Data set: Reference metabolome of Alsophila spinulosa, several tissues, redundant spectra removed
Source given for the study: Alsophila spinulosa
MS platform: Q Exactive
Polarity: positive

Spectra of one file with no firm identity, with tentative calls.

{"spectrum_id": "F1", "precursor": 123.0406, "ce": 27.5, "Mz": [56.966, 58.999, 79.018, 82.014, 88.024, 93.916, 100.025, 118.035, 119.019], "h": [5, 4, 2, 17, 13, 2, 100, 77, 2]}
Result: Reads as magnesium adduct ion (MgC4H7N2O+). Confidence 0.92.

{"spectrum_id": "F2", "precursor": 114.0917, "ce": 27.5, "Mz": [55.055, 57.034, 68.050, 69.034, 69.071, 71.030, 72.938, 73.065, 79.055, 80.035, 86.061, 90.948, 96.081, 97.065, 100.006, 108.959, 114.091], "h": [1, 1, 1, 1, 10, 5, 14, 1, 5, 4, 7, 5, 4, 4, 1, 2, 100], "ann": ["C4H7+ (loss of C2H5NO)", "C3H5O+ (loss of C3H7N)", "C4H6N+ (loss of C2H6O)", "C4H5O+ (loss of C2H7N)", "C5H9+ (loss of CH3NO)", "", "", "C4H9O+ (loss of C2H3N)", "C6H7+ (loss of H2O + NH3)", "", "C4H8NO+ (loss of C2H4)", "", "C6H10N+ (loss of H2O)", "C6H9O+ (loss of NH3)", "", "", "precursor"]}
Result: Ion formula C6H12NO+; adduct and structure open. Confidence 1.00.

{"spectrum_id": "F3", "precursor": 113.0601, "ce": 27.5, "Mz": [57.034, 65.039, 67.055, 71.050, 72.938, 90.948, 95.049, 113.060], "h": [2, 2, 21, 100, 6, 2, 7, 7], "ann": ["", "", "C5H7+ (loss of CH2O2)", "C4H7O+ (loss of C2H2O)", "", "", "C6H7O+ (loss of H2O)", "precursor"]}
Result: Ion C6H9O2+, likely [M+H]+ of C6H8O2; structure open. Confidence 0.75.

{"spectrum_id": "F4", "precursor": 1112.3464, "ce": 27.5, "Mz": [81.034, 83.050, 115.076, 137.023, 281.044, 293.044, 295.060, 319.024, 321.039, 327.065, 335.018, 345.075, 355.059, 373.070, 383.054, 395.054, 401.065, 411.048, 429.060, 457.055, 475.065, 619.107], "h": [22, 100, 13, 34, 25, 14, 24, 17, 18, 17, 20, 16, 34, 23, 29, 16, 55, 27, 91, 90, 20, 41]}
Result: Small ions: 115.076 C6H11O2+, 83.050 C5H7O+, 81.034 C5H5O+. No confident formula. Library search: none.

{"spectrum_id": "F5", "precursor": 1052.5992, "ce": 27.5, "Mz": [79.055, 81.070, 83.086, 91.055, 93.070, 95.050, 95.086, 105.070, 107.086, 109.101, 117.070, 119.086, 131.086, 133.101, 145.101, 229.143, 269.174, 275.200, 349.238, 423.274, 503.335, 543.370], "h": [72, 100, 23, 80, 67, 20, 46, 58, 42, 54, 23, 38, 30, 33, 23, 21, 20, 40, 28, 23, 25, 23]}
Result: Small ions: 145.101 C11H13+, 133.101 C10H13+, 131.086 C10H11+, 119.086 C9H11+, 117.070 C9H9+, 109.101 C8H13+, 107.086 C8H11+, 105.070 C8H9+, 95.086 C7H11+, 95.050 C6H7O+, 93.070 C7H9+, 91.055 C7H7+, 83.086 C6H11+, 81.070 C6H9+, 79.055 C6H7+. No confident formula. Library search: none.

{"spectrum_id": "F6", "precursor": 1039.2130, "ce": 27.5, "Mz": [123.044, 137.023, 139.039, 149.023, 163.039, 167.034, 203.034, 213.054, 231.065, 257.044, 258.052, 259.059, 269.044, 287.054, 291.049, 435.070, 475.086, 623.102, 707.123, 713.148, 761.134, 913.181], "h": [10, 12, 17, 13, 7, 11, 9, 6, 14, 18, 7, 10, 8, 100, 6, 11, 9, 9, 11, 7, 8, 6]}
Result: Small ions: 139.039 C7H7O3+, 123.044 C7H7O2+. No confident formula. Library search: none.

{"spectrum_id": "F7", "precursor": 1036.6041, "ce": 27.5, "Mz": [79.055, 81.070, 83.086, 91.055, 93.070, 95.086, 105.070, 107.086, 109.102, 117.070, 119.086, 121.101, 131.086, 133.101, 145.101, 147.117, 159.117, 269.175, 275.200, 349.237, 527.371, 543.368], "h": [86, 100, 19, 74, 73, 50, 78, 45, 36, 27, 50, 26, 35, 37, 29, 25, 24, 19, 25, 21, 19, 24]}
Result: Small ions: 159.117 C12H15+, 147.117 C11H15+, 145.101 C11H13+, 133.101 C10H13+, 131.086 C10H11+, 121.101 C9H13+, 119.086 C9H11+, 117.070 C9H9+, 109.102 C8H13+, 107.086 C8H11+, 105.070 C8H9+, 95.086 C7H11+, 93.070 C7H9+, 91.055 C7H7+, 83.086 C6H11+, 81.070 C6H9+, 79.055 C6H7+. No confident formula. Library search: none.

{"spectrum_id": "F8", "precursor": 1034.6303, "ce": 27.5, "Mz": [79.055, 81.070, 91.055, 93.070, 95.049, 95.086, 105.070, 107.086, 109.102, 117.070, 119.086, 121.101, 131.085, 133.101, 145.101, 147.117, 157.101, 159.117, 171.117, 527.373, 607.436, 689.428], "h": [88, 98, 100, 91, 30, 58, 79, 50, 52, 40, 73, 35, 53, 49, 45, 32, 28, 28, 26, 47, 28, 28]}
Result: Small ions: 171.117 C13H15+, 159.117 C12H15+, 157.101 C12H13+, 147.117 C11H15+, 145.101 C11H13+, 133.101 C10H13+, 131.085 C10H11+, 121.101 C9H13+, 119.086 C9H11+, 117.070 C9H9+, 109.102 C8H13+, 107.086 C8H11+, 105.070 C8H9+, 95.086 C7H11+, 95.049 C6H7O+, 93.070 C7H9+, 91.055 C7H7+, 81.070 C6H9+, 79.055 C6H7+. No confident formula. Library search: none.

{"spectrum_id": "F9", "precursor": 1034.5890, "ce": 27.5, "Mz": [79.055, 81.070, 83.086, 91.055, 93.070, 95.086, 105.070, 107.086, 109.101, 119.086, 121.101, 131.085, 133.101, 223.133, 273.184, 275.200, 291.195, 365.231, 519.331, 559.362, 639.424, 657.435], "h": [77, 99, 31, 58, 66, 35, 58, 51, 49, 42, 24, 27, 33, 25, 29, 26, 100, 35, 59, 82, 57, 25], "ann": ["C6H7+", "C6H9+", "C6H11+", "C7H7+", "C7H9+", "C7H11+", "C8H9+", "C8H11+", "C8H13+", "C9H11+", "C9H13+", "C10H11+", "C10H13+", "C13H19O3+", "", "C18H27O2+", "C18H27O3+", "", "C30H47O7+", "", "", "C39H61O8+"]}
Result: Ion formula probably C51H88NO20+. Confidence 0.59.

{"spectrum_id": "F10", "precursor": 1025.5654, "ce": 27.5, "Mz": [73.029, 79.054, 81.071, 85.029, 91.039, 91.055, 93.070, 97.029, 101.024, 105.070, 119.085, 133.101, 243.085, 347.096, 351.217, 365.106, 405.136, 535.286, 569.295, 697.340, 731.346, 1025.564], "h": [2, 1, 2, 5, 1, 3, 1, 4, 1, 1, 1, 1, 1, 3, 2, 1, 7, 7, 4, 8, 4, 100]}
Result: Small ions: 133.101 C10H13+, 119.085 C9H11+, 105.070 C8H9+, 93.070 C7H9+, 91.055 C7H7+, 91.039 C3H7O3+, 79.054 C6H7+. No confident formula. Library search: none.

{"spectrum_id": "F11", "precursor": 1023.5494, "ce": 27.5, "Mz": [73.029, 79.055, 81.034, 81.071, 85.029, 91.040, 91.055, 93.070, 95.086, 97.029, 105.070, 133.102, 243.084, 333.204, 405.133, 439.196, 453.212, 551.284, 615.254, 713.338, 861.512, 1023.548], "h": [1, 2, 1, 4, 4, 1, 2, 2, 1, 6, 1, 1, 1, 2, 7, 2, 2, 11, 1, 12, 2, 100], "ann": ["C3H5O2+", "C6H7+", "C5H5O+", "C6H9+", "C4H5O2+", "C3H7O3+", "C7H7+", "C7H9+", "C7H11+", "C5H5O2+", "C8H9+", "", "C9H16NaO6+", "C18H30NaO4+", "C24H21O6+", "C22H31O9+", "C23H33O9+", "", "", "", "", "precursor"]}
Result: Ion C51H84NaO19+, likely [M+Na]+ of C51H84O19; structure open. Confidence 0.75.

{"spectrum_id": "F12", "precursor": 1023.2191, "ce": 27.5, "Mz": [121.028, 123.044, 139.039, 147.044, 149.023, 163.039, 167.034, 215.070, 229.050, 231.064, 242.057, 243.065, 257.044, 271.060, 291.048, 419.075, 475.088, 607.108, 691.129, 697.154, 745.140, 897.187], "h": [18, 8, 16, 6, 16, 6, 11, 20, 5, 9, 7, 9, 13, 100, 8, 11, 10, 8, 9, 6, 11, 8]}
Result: Small ions: 139.039 C7H7O3+, 123.044 C7H7O2+. No confident formula. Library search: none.

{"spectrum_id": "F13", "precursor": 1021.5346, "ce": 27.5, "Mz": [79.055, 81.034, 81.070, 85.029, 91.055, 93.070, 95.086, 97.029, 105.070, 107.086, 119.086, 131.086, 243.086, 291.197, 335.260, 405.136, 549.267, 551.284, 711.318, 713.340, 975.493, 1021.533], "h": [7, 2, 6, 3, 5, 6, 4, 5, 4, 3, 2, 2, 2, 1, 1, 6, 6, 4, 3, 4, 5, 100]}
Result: Losses from the precursor: C2H6O to 975.493. Small ions: 131.086 C10H11+, 119.086 C9H11+, 107.086 C8H11+, 105.070 C8H9+, 97.029 C5H5O2+, 95.086 C7H11+, 93.070 C7H9+, 91.055 C7H7+, 81.070 C6H9+, 79.055 C6H7+. No confident formula. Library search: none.

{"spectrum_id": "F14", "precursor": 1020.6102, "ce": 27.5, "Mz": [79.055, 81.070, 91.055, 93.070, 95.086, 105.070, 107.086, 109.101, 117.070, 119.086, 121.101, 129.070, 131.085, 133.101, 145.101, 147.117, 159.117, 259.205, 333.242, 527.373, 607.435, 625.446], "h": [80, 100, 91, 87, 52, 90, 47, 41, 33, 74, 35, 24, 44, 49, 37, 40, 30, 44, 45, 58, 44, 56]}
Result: Small ions: 159.117 C12H15+, 147.117 C11H15+, 145.101 C11H13+, 133.101 C10H13+, 131.085 C10H11+, 129.070 C10H9+, 121.101 C9H13+, 119.086 C9H11+, 117.070 C9H9+, 109.101 C8H13+, 107.086 C8H11+, 105.070 C8H9+, 95.086 C7H11+, 93.070 C7H9+, 91.055 C7H7+, 81.070 C6H9+, 79.055 C6H7+. No confident formula. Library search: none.

{"spectrum_id": "F15", "precursor": 1018.6303, "ce": 27.5, "Mz": [79.055, 81.070, 83.086, 91.055, 93.070, 95.050, 95.086, 105.070, 107.086, 109.101, 117.070, 119.086, 121.101, 131.085, 133.101, 135.117, 145.101, 335.257, 529.388, 609.451, 641.478, 673.430], "h": [77, 92, 16, 50, 73, 16, 44, 40, 52, 33, 19, 26, 34, 28, 25, 19, 18, 57, 100, 47, 18, 19], "ann": ["C6H7+", "C6H9+", "C6H11+", "C7H7+", "C7H9+", "C6H7O+", "C7H11+", "C8H9+", "C8H11+", "C8H13+", "C9H9+", "C9H11+", "C9H13+", "C10H11+", "C10H13+", "C10H15+", "C11H13+", "C21H35O3+", "", "", "C40H65O6+", ""]}
Result: Ion formula probably C52H92NO18+. Confidence 0.67.

{"spectrum_id": "F16", "precursor": 1018.5943, "ce": 27.5, "Mz": [79.055, 81.070, 91.055, 93.070, 95.050, 95.086, 105.070, 107.086, 117.070, 119.086, 121.101, 131.085, 133.101, 135.117, 145.101, 159.117, 269.174, 275.200, 349.237, 449.289, 463.305, 543.367], "h": [79, 100, 73, 78, 22, 41, 52, 52, 26, 35, 24, 32, 32, 23, 26, 20, 31, 30, 30, 26, 36, 54], "ann": ["C6H7+", "C6H9+", "C7H7+", "C7H9+", "C6H7O+", "C7H11+", "C8H9+", "C8H11+", "C9H9+", "C9H11+", "C9H13+", "C10H11+", "C10H13+", "C10H15+", "C11H13+", "C12H15+", "C15H25O4+", "C18H27O2+", "C21H33O4+", "C26H41O6+", "C27H43O6+", ""]}
Result: Ion formula probably C51H88NO19+. Confidence 0.56.

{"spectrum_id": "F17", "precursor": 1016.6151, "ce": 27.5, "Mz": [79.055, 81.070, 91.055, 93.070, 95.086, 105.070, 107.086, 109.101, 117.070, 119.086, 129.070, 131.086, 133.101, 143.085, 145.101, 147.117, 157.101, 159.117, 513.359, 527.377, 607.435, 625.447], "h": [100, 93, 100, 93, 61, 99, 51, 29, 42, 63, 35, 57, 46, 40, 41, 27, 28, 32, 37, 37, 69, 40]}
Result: Small ions: 159.117 C12H15+, 157.101 C12H13+, 147.117 C11H15+, 145.101 C11H13+, 143.085 C11H11+, 133.101 C10H13+, 131.086 C10H11+, 129.070 C10H9+, 119.086 C9H11+, 117.070 C9H9+, 109.101 C8H13+, 107.086 C8H11+, 105.070 C8H9+, 95.086 C7H11+, 93.070 C7H9+, 91.055 C7H7+, 81.070 C6H9+, 79.055 C6H7+. No confident formula. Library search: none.

{"spectrum_id": "F18", "precursor": 1016.5779, "ce": 27.5, "Mz": [79.055, 81.070, 83.086, 91.055, 93.070, 95.049, 95.086, 97.101, 105.070, 107.086, 109.101, 117.070, 119.086, 131.085, 133.101, 223.133, 269.174, 291.195, 365.232, 545.347, 559.362, 639.424], "h": [54, 60, 16, 48, 47, 20, 28, 16, 35, 34, 18, 18, 26, 20, 20, 22, 19, 96, 43, 19, 100, 27], "ann": ["C6H7+", "C6H9+", "C6H11+", "C7H7+", "C7H9+", "C6H7O+", "C7H11+", "C7H13+", "C8H9+", "C8H11+", "C8H13+", "C9H9+", "C9H11+", "C10H11+", "C10H13+", "C13H19O3+", "C15H25O4+", "C18H27O3+", "C21H33O5+", "", "C33H51O7+", "C39H59O7+"]}
Result: Ion formula probably C51H86NO19+. Confidence 0.56.

{"spectrum_id": "F19", "precursor": 1007.5542, "ce": 27.5, "Mz": [73.029, 79.055, 81.034, 81.071, 85.029, 91.040, 91.055, 93.070, 95.086, 97.029, 101.024, 105.070, 109.102, 127.040, 243.086, 347.097, 405.137, 535.287, 551.281, 697.340, 713.331, 1007.554], "h": [3, 2, 1, 3, 5, 2, 3, 3, 2, 4, 1, 3, 1, 1, 2, 3, 8, 5, 7, 3, 6, 100], "ann": ["C3H5O2+", "C6H7+", "C5H5O+", "C6H9+", "C4H5O2+", "C3H7O3+", "C7H7+", "C7H9+", "C7H11+", "C5H5O2+", "C4H5O3+", "C8H9+", "C8H13+", "C6H7O3+", "C11H15O6+", "C14H19O10+", "C15H26NaO11+", "", "", "C33H54NaO14+", "", "precursor"]}
Result: Ion formula probably C51H84NaO18+. Confidence 0.64.

{"spectrum_id": "F20", "precursor": 1007.2240, "ce": 27.5, "Mz": [121.028, 123.044, 147.044, 149.023, 151.039, 187.038, 203.034, 215.070, 231.065, 242.057, 243.064, 253.049, 257.044, 271.060, 419.076, 431.075, 459.092, 591.111, 675.133, 697.159, 729.148, 881.195], "h": [16, 9, 9, 8, 23, 6, 5, 12, 5, 12, 6, 5, 14, 100, 12, 5, 8, 12, 12, 6, 10, 6], "ann": ["C7H5O2+", "C7H7O2+", "C9H7O2+", "C8H5O3+", "C8H7O3+", "C11H7O3+", "C11H7O4+", "C13H11O3+", "C13H11O4+", "C14H10O4+•", "", "", "C14H9O5+", "C15H11O5+", "C23H15O8+", "", "C22H19O11+", "", "C34H27O15+", "", "", "C45H37O19+ (loss of C6H6O3)"]}
Result: Ion formula probably C51H43O22+. Class: Flavonoids. Confidence 0.59.

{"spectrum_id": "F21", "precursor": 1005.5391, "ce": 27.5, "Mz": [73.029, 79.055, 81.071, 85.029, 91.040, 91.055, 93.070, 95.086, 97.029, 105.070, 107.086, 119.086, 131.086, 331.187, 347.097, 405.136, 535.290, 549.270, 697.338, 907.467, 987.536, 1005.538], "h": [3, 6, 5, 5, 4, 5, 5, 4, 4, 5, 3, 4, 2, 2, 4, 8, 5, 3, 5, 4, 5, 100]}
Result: Small ions: 131.086 C10H11+, 119.086 C9H11+, 107.086 C8H11+, 105.070 C8H9+, 93.070 C7H9+, 91.055 C7H7+, 91.040 C3H7O3+, 79.055 C6H7+. No confident formula. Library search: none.

{"spectrum_id": "F22", "precursor": 1002.5982, "ce": 27.5, "Mz": [79.055, 81.070, 83.086, 91.055, 93.070, 95.086, 97.102, 105.070, 107.086, 109.101, 117.070, 119.086, 125.096, 129.070, 131.086, 133.101, 143.085, 145.101, 157.101, 159.117, 607.434, 625.445], "h": [44, 42, 14, 44, 40, 23, 21, 41, 39, 15, 19, 33, 16, 14, 20, 26, 18, 21, 14, 14, 53, 100], "ann": ["C6H7+", "C6H9+", "C6H11+", "C7H7+", "C7H9+", "C7H11+", "C7H13+", "C8H9+", "C8H11+", "C8H13+", "C9H9+", "C9H11+", "C8H13O+", "C10H9+", "C10H11+", "C10H13+", "C11H11+", "C11H13+", "C12H13+", "C12H15+", "", "C39H61O6+"]}
Result: Ion formula probably C51H88NO18+. Confidence 0.63.

{"spectrum_id": "F23", "precursor": 1000.5834, "ce": 27.5, "Mz": [79.055, 81.070, 91.055, 93.070, 95.049, 95.086, 97.065, 105.070, 107.049, 107.086, 117.070, 119.086, 131.085, 133.101, 145.101, 147.117, 159.117, 275.200, 349.237, 543.368, 607.435, 623.432], "h": [56, 62, 77, 52, 18, 41, 21, 100, 23, 25, 25, 57, 31, 47, 22, 20, 16, 61, 39, 49, 44, 19], "ann": ["C6H7+", "C6H9+", "C7H7+", "C7H9+", "C6H7O+", "C7H11+", "C6H9O+", "C8H9+", "C7H7O+", "C8H11+", "C9H9+", "C9H11+", "C10H11+", "C10H13+", "C11H13+", "C11H15+", "C12H15+", "C18H27O2+", "C21H33O4+", "", "C39H59O5+", "C39H59O6+"]}
Result: Ion formula probably C51H86NO18+. Confidence 0.59.
